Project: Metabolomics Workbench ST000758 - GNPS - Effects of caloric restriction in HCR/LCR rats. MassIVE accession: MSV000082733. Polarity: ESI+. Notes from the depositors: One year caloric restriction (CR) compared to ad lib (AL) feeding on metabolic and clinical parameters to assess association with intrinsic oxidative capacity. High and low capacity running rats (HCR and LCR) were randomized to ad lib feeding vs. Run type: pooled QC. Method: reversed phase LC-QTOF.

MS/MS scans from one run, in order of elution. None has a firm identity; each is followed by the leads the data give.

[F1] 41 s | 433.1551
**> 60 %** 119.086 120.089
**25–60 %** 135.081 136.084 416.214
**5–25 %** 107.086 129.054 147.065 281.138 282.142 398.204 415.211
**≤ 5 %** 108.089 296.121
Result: Small ions: 119.086 C9H11+, 107.086 C8H11+.

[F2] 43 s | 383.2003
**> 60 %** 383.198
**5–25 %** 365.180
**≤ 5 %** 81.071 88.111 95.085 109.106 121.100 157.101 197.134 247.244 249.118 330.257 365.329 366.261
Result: Small ions: 157.101 C12H13+.

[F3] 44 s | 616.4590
**> 60 %** 616.460 [C30H66NO11+ (precursor)]
**5–25 %** 175.133 [C9H19O3+] 557.166 599.439 [C30H63O11+ loss of NH3]
**≤ 5 %** 59.052 117.091 [C6H13O2+] 177.110 233.175 [C12H25O4+] 291.215 320.229 349.262 407.304 415.253 [C18H39O10+] 498.157
Result: [M+NH4]+ of C30H62O11; a weak lead is PPG (10), CC(O)COC(C)COC(C)COC(C)COC(C)COC(C)COC(C)COC(C)COC(C)COC(C)CO or something close to it. This scan alone may not settle the call. Estimated probability 0.51.
Possible structures for C30H62O11 [M+NH4]+ (probability): PPG (10), CC(O)COC(C)COC(C)COC(C)COC(C)COC(C)COC(C)COC(C)COC(C)COC(C)CO: 41%; CC(O)COC(C)COC(C)COC(C)COC(C)COCC(C)OCC(C)OCC(C)OCC(C)OCC(C)O: 4%; not listed: 55%

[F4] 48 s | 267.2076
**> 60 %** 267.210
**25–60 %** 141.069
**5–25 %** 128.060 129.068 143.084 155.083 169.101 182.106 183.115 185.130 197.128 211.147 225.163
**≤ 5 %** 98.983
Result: Ion formula probably C20H27+.

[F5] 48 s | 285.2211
**> 60 %** 285.220 [C20H29O+ (precursor)]
**5–25 %** 129.070 [C10H9+] 131.085 [C10H11+] 141.068 145.100 155.083 159.079 183.116 [C14H15+] 201.125 241.193 267.210 [C20H27+ loss of H2O]
**≤ 5 %** 128.063 [C10H8+•] 157.100 [C12H13+] 201.166
Result: Ion formula probably C20H29O+. This scan alone may not settle the call. Estimated probability 0.79.

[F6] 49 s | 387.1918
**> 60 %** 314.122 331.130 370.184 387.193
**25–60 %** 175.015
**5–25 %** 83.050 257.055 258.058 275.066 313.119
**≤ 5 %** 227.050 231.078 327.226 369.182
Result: Neutral losses: C4H8 to 331.130. Small ions: 83.050 C5H7O+.

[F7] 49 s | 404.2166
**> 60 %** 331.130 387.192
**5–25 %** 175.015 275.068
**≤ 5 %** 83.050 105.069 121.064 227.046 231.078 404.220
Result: Reads as metal adduct ion. Estimated probability 0.57.

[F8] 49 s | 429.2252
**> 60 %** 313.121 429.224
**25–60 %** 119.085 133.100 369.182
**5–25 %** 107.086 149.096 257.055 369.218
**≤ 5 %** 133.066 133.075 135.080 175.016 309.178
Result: Small ions: 119.085 C9H11+, 107.086 C8H11+.
